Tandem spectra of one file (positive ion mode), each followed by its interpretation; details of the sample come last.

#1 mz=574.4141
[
89.0598|9999 C4H9O2+
59.0496|3037 C3H7O+
133.0862|2688 C6H13O3+
145.1226|2062 C8H17O2+
101.0962|1826 C6H13O+
103.0755|1288 C5H11O2+
147.1019|1068 C7H15O3+
55.0548|1060 C4H7+
87.0442|1023 C4H7O2+
159.1383|1005 C9H19O2+
57.0704|908 C4H9+
91.8901|827
131.1070|694 C7H15O2+
101.0599|691 C5H9O2+
87.0806|667 C5H11O+
103.0391|657 C4H7O3+
83.0856|567 C6H11+
203.1646|528 C11H23O3+
]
C27H60NO11+; most likely C27H56O11 as [M+NH4]+. No structure assigned. Class: Organooxygen compounds. Observed at 243 s.
Ranked candidates for C27H56O11 [M+NH4]+: 0.21 CCCCOCCOCCOCCOCCOCCOCCOCCOCCOCCOCCOC(C)C | 0.06 CCCCOCCOCCOCCOCCOCCOCCOCCOCCOCCOCCOCCC | 0.73 something else

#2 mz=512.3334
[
184.0737|9999 C5H15NO4P+
104.1071|9267 C5H14NO+
86.0965|1780 C5H12N+
512.3376|800 C24H51NO8P+ (precursor)
125.0000|762 C2H6O4P+
137.0601|451 C8H9O2+
60.0812|433 C3H10N+
91.8891|404
105.1105|370
494.3247|314
185.0772|281
89.0598|273
258.1103|205
]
A weak lead: LPC 16:0;O, C24H50NO8P, [M+H]+. This ion alone may not settle the call. Observed at 246 s.

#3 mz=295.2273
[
295.2268|9999 C18H31O3+ (precursor)
90.9767|7846
277.2163|6357 C18H29O2+
67.0546|2489 C5H7+
93.0701|2308 C7H9+
107.0857|2242 C8H11+
189.1122|2005
81.0701|1924 C6H9+
121.1014|1892 C9H13+
85.1014|1888 C6H13+
158.9642|1730
97.1014|1727 C7H13+
125.0965|1639 C8H13O+
109.1014|1604 C8H13+
95.0855|1578 C7H11+
83.0857|1514 C6H11+
278.2199|1505
151.1121|1483 C10H15O+
]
Composition C18H31O3+; not identified further. Observed at 246 s.

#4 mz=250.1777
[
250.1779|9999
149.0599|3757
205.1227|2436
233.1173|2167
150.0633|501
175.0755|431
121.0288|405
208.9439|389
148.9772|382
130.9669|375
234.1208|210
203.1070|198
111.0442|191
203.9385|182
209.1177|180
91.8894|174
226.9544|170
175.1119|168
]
Composition C13H25NNaO2+; not identified further. This ion alone may not settle the call. Observed at 246 s.

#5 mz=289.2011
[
271.1905|9999 C15H27O4+
203.1284|6821 C10H19O4+
139.1122|6064 C9H15O+
69.0702|4777 C5H9+
121.1015|4182 C9H13+
185.1177|2380 C10H17O3+
272.1939|1855
81.0701|1738 C6H9+
93.0700|1144 C7H9+
97.1013|969 C7H13+
95.0856|828 C7H11+
204.1316|804
97.0649|713 C6H9O+
140.1155|709
111.1170|614 C8H15+
253.1800|552 C15H25O3+
67.0546|535 C5H7+
235.1695|530 C15H23O2+
]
[M+H]+ of C15H28O5; best candidate, uncertain: neopentyl glycol sebacate, CC(C)(CO)COC(=O)CCCCCCCCC(=O)O. Observed at 248 s.
Ranked candidates for C15H28O5 [M+H]+: 0.51 neopentyl glycol sebacate, CC(C)(CO)COC(=O)CCCCCCCCC(=O)O | 0.04 10-(5-hydroxypentoxy)-10-oxodecanoic acid, O=C(O)CCCCCCCCC(=O)OCCCCCO | 0.04 10-(4-hydroxypentoxy)-10-oxodecanoic acid, CC(O)CCCOC(=O)CCCCCCCCC(=O)O | 0.41 something else

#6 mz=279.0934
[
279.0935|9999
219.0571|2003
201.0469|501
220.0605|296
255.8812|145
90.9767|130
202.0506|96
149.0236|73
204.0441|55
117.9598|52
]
Ion formula probably C18H16OP+. Observed at 251 s.

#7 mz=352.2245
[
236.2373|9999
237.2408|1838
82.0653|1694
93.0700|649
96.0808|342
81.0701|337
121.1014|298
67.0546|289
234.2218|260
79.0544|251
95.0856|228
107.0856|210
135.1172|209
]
Composition C16H35NO5P+; not identified further. Much of the strong signal is not assigned to this ion. Observed at 256 s.

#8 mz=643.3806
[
432.3109|9999 C26H42NO4+
76.0396|9911 C2H6NO2+
433.3146|2805
339.2685|2447 C24H35O+
414.3008|1979 C26H40NO3+
450.3214|1537 C26H44NO5+
141.0188|1185 C6H5O4+
321.2577|1101 C24H33+
85.0649|1094 C5H9O+
161.1326|557 C12H17+
158.0812|554 C7H12NO3+
340.2717|533
175.1484|532 C13H19+
135.1171|529 C10H15+
147.1172|513 C11H15+
149.1328|500 C11H17+
415.3038|496
81.0700|468 C6H9+
]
[M+NH4]+ of C32H51NO11; a weak lead is Glycochenodeoxycholic acid 3-glucuronide, CC(CCC(=O)NCC(=O)O)C1CCC2C3C(O)CC4CC(OC5OC(C(=O)O)C(O)C(O)C5O)CCC4(C)C3CCC12C or something close to it. Class: Steroids and steroid derivatives. Observed at 256 s.
Ranked candidates for C32H51NO11 [M+NH4]+: 0.33 Glycochenodeoxycholic acid 3-glucuronide, CC(CCC(=O)NCC(=O)O)C1CCC2C3C(O)CC4CC(OC5OC(C(=O)O)C(O)C(O)C5O)CCC4(C)C3CCC12C | 0.67 something else

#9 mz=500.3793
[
59.0496|9999 C3H7O+
89.0598|6367 C4H9O2+
159.1380|3662 C9H19O2+
103.0755|3454 C5H11O2+
57.0704|3127 C4H9+
101.0963|2362 C6H13O+
145.1226|2160 C8H17O2+
55.0548|1634 C4H7+
133.0863|1564 C6H13O3+
203.1642|1357 C11H23O3+
87.0806|1337 C5H11O+
131.1070|897 C7H15O2+
101.0599|821 C5H9O2+
83.0857|789 C6H11+
115.1120|724 C7H15O+
147.1018|670 C7H15O3+
87.0442|538 C4H7O2+
191.1280|447 C9H19O4+
]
[M+NH4]+ of C24H50O9; a weak lead is CCCCOCCOCCOCCOCCOCCOCCOCCOCCOCCCC or something close to it. Class: Organooxygen compounds. Observed at 258 s.
Ranked candidates for C24H50O9 [M+NH4]+: 0.28 CCCCOCCOCCOCCOCCOCCOCCOCCOCCOCCCC | 0.03 CCCCOCCOCCOCC(C)OCC(C)OCC(C)OCC(C)OCCOCCO (in silico) | 0.69 something else

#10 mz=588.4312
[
59.0496|9999 C3H7O+
89.0598|9164 C4H9O2+
159.1380|3293 C9H19O2+
103.0755|3283 C5H11O2+
101.0962|2800 C6H13O+
133.0863|2539 C6H13O3+
57.0704|2182 C4H9+
145.1228|1594 C8H17O2+
87.0807|1376 C5H11O+
87.0442|1365 C4H7O2+
55.0547|1165 C4H7+
199.0219|1141
147.1019|1077 C7H15O3+
203.1645|1009 C11H23O3+
131.1070|1007 C7H15O2+
101.0598|985 C5H9O2+
103.0390|863 C4H7O3+
115.1118|841 C7H15O+
]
C28H62NO11+; most likely C28H58O11 as [M+NH4]+. No structure assigned. Class: Organooxygen compounds. Observed at 258 s.
Ranked candidates for C28H58O11 [M+NH4]+: 0.22 CCCCOCCOCCOCCOCCOCCOCCOCCOCCOCCOCCOCCCC | 0.78 something else

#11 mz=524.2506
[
285.1850|9999 C19H25O2+
331.1904|4260 C20H27O4+
267.1744|3862 C19H23O+
286.1884|2104
215.1067|1058 C14H15O2+
332.1940|932
243.1380|839 C16H19O2+
268.1775|784
225.1275|653 C16H17O+
461.2173|594 C25H33O8+
303.1955|393
197.0966|309
289.1435|248
89.0597|236
191.1071|201
]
C26H38NO10+; most likely C26H34O10 as [M+NH4]+. No structure assigned. Class: Prenol lipids. Observed at 259 s.

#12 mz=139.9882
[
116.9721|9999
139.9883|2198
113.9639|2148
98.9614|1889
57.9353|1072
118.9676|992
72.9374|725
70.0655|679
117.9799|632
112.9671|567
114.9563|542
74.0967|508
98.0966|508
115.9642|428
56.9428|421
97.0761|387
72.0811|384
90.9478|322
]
Reads as inorganic or metal-containing ion. Observed at 260 s.

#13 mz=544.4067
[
59.0496|9999 C3H7O+
89.0598|4899 C4H9O2+
103.0754|2337 C5H11O2+
133.0863|2151 C6H13O3+
159.1380|1760 C9H19O2+
57.0704|1474 C4H9+
87.0442|1258 C4H7O2+
147.1017|1064 C7H15O3+
103.0391|967 C4H7O3+
101.0962|727 C6H13O+
101.0598|718 C5H9O2+
87.0806|698 C5H11O+
115.1118|593 C7H15O+
55.0547|463 C4H7+
73.0288|459 C3H5O2+
160.1416|402
131.1071|392
177.1123|366
]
Ion formula probably C26H58NO10+. The call may need more than this one scan. Observed at 260 s.

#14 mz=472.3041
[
472.3035|9999 C26H43NNaO5+ (precursor)
89.0598|2254
59.0496|1229 C3H7O+
133.0861|1126
147.1021|404 C7H15O3+
454.2946|380 C26H41NNaO4+
73.0287|368 C3H5O2+
90.9766|357
87.0443|350 C4H7O2+
468.0613|339
268.7006|280
131.0704|271 C6H11O3+
63.0394|247
98.0215|244 C2H5NNaO2+
323.9734|234
103.0754|229 C5H11O2+
281.2945|228
218.1396|224 C10H20NO4+
]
[M+Na]+ of C26H43NO5; a weak lead is glycodeoxycholic acid, CC(CCC(=O)NCC(=O)O)C1CCC2C3CCC4CC(O)CCC4(C)C3CC(O)C12C or something close to it. Class: Steroids and steroid derivatives. This ion alone may not settle the call. Observed at 262 s.

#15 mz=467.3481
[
414.3005|9999 C26H40NO3+
415.3040|3029
76.0396|2785 C2H6NO2+
158.0812|1916 C7H12NO3+
339.2683|1833 C24H35O+
321.2579|1483 C24H33+
201.1642|1461 C15H21+
432.3111|1315 C26H42NO4+
91.8884|1280
161.1326|965 C12H17+
215.1795|937 C16H23+
175.1486|896 C13H19+
149.1328|868 C11H17+
81.0702|779 C6H9+
340.2723|687
189.1641|611 C14H21+
433.3136|595
135.1171|576 C10H15+
]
[M+NH4]+ of C26H43NO5; probably Glycoursodeoxycholic acid, CC(CCC(=O)NCC(=O)O)C1CCC2C3C(O)CC4CC(O)CCC4(C)C3CCC12C or a near isomer. Class: Steroids and steroid derivatives. Observed at 263 s.

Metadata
Organism or sample type: Homo sapiens
Instrument: Q Exactive
Study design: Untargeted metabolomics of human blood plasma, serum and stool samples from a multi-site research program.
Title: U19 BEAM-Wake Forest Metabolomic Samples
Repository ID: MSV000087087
